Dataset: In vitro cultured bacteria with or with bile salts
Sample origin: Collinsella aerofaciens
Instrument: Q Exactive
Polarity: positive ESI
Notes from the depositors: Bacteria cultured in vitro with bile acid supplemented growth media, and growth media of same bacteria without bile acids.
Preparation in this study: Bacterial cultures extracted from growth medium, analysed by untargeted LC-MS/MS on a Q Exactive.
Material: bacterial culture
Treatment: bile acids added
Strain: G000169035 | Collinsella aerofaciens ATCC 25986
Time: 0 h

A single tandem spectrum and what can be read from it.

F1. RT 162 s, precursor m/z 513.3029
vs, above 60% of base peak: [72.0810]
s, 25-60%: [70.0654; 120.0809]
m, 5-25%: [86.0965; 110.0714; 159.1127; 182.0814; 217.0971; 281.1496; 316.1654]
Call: Best ion formula, uncertain: C23H41N6O7+. This ion alone may not settle the call. Confidence 0.68.
